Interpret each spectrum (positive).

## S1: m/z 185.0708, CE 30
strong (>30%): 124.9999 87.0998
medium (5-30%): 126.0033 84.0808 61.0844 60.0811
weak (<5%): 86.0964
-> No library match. No formula scored well. Small ions: 60.0811 C3H10N+. The spectrum may be mixed. Retention time: 546 s.

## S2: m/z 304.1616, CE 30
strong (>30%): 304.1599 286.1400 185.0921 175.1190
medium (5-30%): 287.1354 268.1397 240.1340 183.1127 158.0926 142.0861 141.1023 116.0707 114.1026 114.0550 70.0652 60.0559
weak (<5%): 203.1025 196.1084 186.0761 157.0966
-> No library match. No formula scored well. Mass differences fit C5H7NO3 to 175.1190. Small ions: 158.0926 C6H12N3O2+, 142.0861 C7H12NO2+, 141.1023 C7H13N2O+, 116.0707 C5H10NO2+, 114.1026 C5H12N3+, 114.0550 C5H8NO2+, 70.0652 C4H8N+. The spectrum may be mixed. Retention time: 585 s.

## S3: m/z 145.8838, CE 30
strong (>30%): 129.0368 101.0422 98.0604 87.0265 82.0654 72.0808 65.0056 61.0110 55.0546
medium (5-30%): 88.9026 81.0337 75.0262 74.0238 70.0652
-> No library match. No formula scored well. The spectrum may be mixed. Retention time: 520 s.

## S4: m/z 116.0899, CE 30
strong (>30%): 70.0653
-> The ion is C5H11N2O+. What was isolated is the M+1 isotope of that ion. (p = 0.97) The spectrum may be mixed. Retention time: 573 s.

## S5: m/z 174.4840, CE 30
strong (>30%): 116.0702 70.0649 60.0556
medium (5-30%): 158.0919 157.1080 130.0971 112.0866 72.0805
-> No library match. No formula scored well. Retention time: 565 s.

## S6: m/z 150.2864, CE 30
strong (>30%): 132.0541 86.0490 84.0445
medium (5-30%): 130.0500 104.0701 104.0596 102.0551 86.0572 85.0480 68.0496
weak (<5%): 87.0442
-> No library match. No formula scored well. The spectrum may be mixed. Retention time: 520 s.

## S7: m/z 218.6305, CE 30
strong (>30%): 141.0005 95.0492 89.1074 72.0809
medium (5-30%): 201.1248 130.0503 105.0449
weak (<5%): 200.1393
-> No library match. No formula scored well. Retention time: 565 s.

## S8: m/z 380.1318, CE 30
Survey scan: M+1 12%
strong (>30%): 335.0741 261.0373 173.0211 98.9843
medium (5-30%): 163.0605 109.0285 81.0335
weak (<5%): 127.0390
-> Best ion formula, uncertain: C11H27NO11P+. (p = 0.58). Retention time: 586 s.
Peak assignments: m/z 81.0335 C5H5O+; m/z 98.9843 H4O4P+; m/z 109.0285 C6H5O2+; m/z 127.0390 C6H7O3+; m/z 163.0605 C6H11O5+; m/z 173.0211 C3H10O6P+; m/z 261.0373 C6H14O9P+; m/z 335.0741 C9H20O11P+

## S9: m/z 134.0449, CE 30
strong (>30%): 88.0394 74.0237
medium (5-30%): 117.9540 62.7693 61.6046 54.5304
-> Likely formula C4H7NO4 ([M+H]+, ion C4H8NO4+). (p = 0.86). Retention time: 590 s.
Candidates for C4H7NO4 [M+H]+, with the chance of each: Aspartic acid, NC(CC(=O)O)C(=O)O (48%); not listed (52%)
Peak assignments: m/z 74.0237 C2H4NO2+; m/z 88.0394 C3H6NO2+

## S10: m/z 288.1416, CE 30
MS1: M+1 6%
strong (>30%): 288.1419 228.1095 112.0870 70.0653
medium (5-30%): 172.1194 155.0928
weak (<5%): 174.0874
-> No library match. No formula scored well. Small ions: 172.1194 C6H14N5O+, 155.0928 C6H11N4O+, 112.0870 C5H10N3+, 70.0653 C4H8N+. Commonly read as 70.0653 (proline immonium), though other structures fit. Retention time: 515 s.

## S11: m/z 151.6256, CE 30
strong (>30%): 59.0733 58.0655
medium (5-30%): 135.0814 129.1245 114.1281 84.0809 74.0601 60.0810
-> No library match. No formula scored well. Retention time: 534 s.

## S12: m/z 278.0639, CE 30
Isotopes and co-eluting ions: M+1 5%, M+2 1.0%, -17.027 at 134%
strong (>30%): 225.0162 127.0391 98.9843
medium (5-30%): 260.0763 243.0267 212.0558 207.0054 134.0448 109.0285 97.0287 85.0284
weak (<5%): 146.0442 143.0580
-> Tentatively Glucose 6-phosphate, O=P(O)(O)OCC1OC(O)C(O)C(O)C1O or a related isomer (C6H13O9P, [M+NH4]+). (p = 0.55). Retention time: 583 s.
Candidates for C6H13O9P [M+NH4]+, with the chance of each: Glucose 6-phosphate, O=P(O)(O)OCC1OC(O)C(O)C(O)C1O (55%); not listed (45%)
Peak assignments: m/z 85.0284 C4H5O2+; m/z 97.0287 C5H5O2+; m/z 98.9843 H4O4P+; m/z 109.0285 C6H5O2+; m/z 127.0391 C6H7O3+; m/z 207.0054 C6H8O6P+; m/z 225.0162 C6H10O7P+; m/z 243.0267 C6H12O8P+

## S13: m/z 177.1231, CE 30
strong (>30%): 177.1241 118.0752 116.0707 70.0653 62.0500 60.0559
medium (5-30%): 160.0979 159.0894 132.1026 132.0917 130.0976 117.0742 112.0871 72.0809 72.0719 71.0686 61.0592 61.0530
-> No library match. No formula scored well. Small ions: 130.0976 C5H12N3O+, 116.0707 C5H10NO2+, 112.0871 C5H10N3+, 72.0809 C4H10N+, 70.0653 C4H8N+. Commonly read as 70.0653 (proline immonium), though other structures fit. The spectrum may be mixed. Retention time: 564 s.

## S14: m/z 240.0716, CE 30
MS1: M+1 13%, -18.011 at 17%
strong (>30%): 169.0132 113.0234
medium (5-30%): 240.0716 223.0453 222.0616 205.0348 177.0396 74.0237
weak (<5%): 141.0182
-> Likely formula C7H13NO8 ([M+H]+, ion C7H14NO8+). (p = 0.86). Retention time: 591 s.
Peak assignments: m/z 74.0237 C2H4NO2+; m/z 113.0234 C5H5O3+; m/z 141.0182 C6H5O4+; m/z 169.0132 C7H5O5+; m/z 177.0396 C6H9O6+; m/z 205.0348 C7H9O7+; m/z 222.0616 C7H12NO7+; m/z 223.0453 C7H11O8+; m/z 240.0716 precursor

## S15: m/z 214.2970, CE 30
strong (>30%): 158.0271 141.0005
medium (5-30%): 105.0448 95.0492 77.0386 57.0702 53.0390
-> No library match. No formula scored well. Retention time: 565 s.

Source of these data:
Organism or sample type: Arabidopsis thaliana
Acquired on: Thermo Q Exactive HF hybrid Orbitrap
Sample: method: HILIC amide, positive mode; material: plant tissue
Dataset: Arabidopsis Nit1 knockout metabolomics
